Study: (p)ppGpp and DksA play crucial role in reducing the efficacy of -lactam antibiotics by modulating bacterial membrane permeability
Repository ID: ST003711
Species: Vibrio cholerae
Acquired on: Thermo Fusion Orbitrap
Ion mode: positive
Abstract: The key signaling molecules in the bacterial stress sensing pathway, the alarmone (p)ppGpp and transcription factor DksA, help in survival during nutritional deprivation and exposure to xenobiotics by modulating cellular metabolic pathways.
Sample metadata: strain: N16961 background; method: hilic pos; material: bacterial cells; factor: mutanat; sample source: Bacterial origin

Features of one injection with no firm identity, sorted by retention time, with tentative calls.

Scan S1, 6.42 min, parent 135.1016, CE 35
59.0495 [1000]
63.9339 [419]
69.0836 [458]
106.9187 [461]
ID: C6H15O3+; most likely C6H14O3 as [M+H]+. No structure assigned. Some main peaks are unassigned, so the spectrum may be mixed.

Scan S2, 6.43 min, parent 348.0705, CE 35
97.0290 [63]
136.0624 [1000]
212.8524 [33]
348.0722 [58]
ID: [M+H]+ of C10H14N5O7P, probably adenosine 5'-monophosphate, Nc1ncnc2c1ncn2C1OC(COP(=O)(O)O)C(O)C1O. (p = 0.82).
Candidates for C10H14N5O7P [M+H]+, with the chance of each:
- adenosine 5'-monophosphate, Nc1ncnc2c1ncn2C1OC(COP(=O)(O)O)C(O)C1O 82%
- none of these 18%
Fragment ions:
- 97.0290 C5H5O2+
- 136.0624 C5H6N5+ protonated adenine
- 348.0722 C10H15N5O7P+ (precursor)

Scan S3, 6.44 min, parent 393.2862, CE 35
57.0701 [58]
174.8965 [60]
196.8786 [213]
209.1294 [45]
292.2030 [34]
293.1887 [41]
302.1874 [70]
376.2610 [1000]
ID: [M+NH4]+ of C21H33N3O3; a weak lead is CC(C)(C)C(=O)Nc1cc(NC(=O)C(C)(C)C)cc(NC(=O)C(C)(C)C)c1 or something close to it. Class: Benzene and substituted derivatives. (p = 0.50).
Candidates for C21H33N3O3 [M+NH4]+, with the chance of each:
- CC(C)(C)C(=O)Nc1cc(NC(=O)C(C)(C)C)cc(NC(=O)C(C)(C)C)c1 36%
- none of these 64%
Fragment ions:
- 57.0701 C4H9+
- 209.1294 C11H17N2O2+
- 293.1887 C16H25N2O3+
- 376.2610 C21H34N3O3+ loss of NH3

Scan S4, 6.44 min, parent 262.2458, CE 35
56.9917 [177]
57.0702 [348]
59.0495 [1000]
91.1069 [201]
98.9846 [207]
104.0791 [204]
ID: [M+H]+ of C15H32O3; a weak lead is 1-[2-(2-methoxyethoxy)ethoxy]decane, CCCCCCCCCCOCCOCCOC or something close to it. Class: Organooxygen compounds. The selected precursor is its M+1 isotope peak. (p = 0.57)

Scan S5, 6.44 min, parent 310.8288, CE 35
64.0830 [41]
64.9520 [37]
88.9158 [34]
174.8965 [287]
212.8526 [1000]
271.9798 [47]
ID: Reads as inorganic or metal-containing ion. (p = 0.65)

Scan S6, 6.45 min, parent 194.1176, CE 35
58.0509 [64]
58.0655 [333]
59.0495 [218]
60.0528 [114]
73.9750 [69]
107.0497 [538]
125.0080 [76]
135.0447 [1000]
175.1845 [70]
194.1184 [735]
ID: C11H16NO2+; most likely C11H16NO2 as [M]+. No structure assigned. (p = 0.84).
Candidates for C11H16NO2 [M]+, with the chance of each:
- (4-carboxyphenyl)methyl-trimethylazanium, C[N+](C)(C)Cc1ccc(C(=O)O)cc1 55%
- (3-carboxyphenyl)methyl-trimethylazanium, C[N+](C)(C)Cc1cccc(C(=O)O)c1 6%
- none of these 39%
Fragment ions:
- 58.0655 C3H8N+
- 59.0495 C3H7O+
- 107.0497 C7H7O+ loss of C4H9NO
- 135.0447 C8H7O2+ loss of C3H9N
- 194.1184 C11H16NO2+ (precursor)

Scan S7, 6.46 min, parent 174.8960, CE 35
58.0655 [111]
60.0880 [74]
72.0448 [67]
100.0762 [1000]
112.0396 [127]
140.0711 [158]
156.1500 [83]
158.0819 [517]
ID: Unassigned.

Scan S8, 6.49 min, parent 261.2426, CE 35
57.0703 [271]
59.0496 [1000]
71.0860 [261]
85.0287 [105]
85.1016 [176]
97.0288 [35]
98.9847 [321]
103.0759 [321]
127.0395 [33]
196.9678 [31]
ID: [M+H]+ of C15H32O3; a weak lead is 1-[2-(2-methoxyethoxy)ethoxy]decane, CCCCCCCCCCOCCOCCOC or something close to it. Class: Organooxygen compounds. (p = 0.62).
Candidates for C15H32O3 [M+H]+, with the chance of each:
- 1-[2-(2-methoxyethoxy)ethoxy]decane, CCCCCCCCCCOCCOCCOC 62%
- none of these 38%
Fragment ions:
- 57.0703 C4H9+
- 59.0496 C3H7O+
- 71.0860 C5H11+
- 85.1016 C6H13+
- 103.0759 C5H11O2+
